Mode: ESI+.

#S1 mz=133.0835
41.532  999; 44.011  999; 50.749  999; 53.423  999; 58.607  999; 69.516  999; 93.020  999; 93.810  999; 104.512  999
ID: Ion formula probably C6H13O3+. A better scan would help confirm this. Some main peaks are unassigned, so the spectrum may be mixed. RT = 1519 s Energy setting: 20.

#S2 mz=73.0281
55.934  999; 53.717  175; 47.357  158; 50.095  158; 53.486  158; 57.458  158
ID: Ion formula probably C3H5O2+. May be an in-source fragment. Some main peaks are unassigned, so the spectrum may be mixed. RT = 1519 s Energy setting: 20.

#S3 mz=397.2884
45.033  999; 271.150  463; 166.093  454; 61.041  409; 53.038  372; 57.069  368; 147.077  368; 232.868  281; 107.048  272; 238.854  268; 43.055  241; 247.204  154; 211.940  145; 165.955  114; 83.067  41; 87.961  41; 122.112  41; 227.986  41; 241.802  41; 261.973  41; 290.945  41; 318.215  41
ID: Small ions: 57.069 C4H9+, 45.033 C2H5O+, 43.055 C3H7+. No formula scored well. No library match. RT = 1520 s Energy setting: 20.

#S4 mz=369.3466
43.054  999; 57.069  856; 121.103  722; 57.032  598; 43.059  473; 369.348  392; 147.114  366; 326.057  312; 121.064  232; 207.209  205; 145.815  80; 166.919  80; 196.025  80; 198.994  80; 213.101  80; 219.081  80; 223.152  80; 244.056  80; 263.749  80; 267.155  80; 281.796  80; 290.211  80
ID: Small ions: 57.069 C4H9+, 57.032 C3H5O+, 43.054 C3H7+. No formula scored well. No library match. RT = 1524 s Energy setting: 20.

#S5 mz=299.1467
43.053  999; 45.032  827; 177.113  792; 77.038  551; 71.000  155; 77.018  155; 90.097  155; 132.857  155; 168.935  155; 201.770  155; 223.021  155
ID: Candidate ion formulas, none certain: C15H23O6+, score 0.53; C16H19N4O2+, score 0.18. The first would be C15H22O6 as [M+H]+. Assuming C15H23O6+: fragments: 177.113 C8H17O4+, 77.038 C6H5+, 45.032 C2H5O+, 43.053 C3H7+. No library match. RT = 1525 s Energy setting: 20.

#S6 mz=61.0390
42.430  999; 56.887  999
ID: Ion formula probably CH5N2O+. A better scan would help confirm this. Some main peaks are unassigned, so the spectrum may be mixed. RT = 1530 s Energy setting: 20.

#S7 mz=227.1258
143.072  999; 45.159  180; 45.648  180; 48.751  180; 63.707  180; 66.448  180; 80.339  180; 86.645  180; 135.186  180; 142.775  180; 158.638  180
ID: Ion formula probably C12H19O4+. A better scan would help confirm this. Some main peaks are unassigned, so the spectrum may be mixed. RT = 1530 s Energy setting: 20.

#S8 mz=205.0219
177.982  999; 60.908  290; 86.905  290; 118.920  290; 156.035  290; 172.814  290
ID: Reads as inorganic or metal-containing ion. Estimated probability 0.65. The spectrum may be mixed. RT = 1532 s Energy setting: 20.

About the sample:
Organism: Homo sapiens
Instrument: Bruker TIMS tof MS
Sample: material: urine; extract: FASP filtrate; chromatography: Reversed phase; Bruker Intensity Solo 1.8 C18-2 (2.1 × 100 mm 1.8 μm 90 Å); factor: Metabolite peak Area; sample source: Urine
Title: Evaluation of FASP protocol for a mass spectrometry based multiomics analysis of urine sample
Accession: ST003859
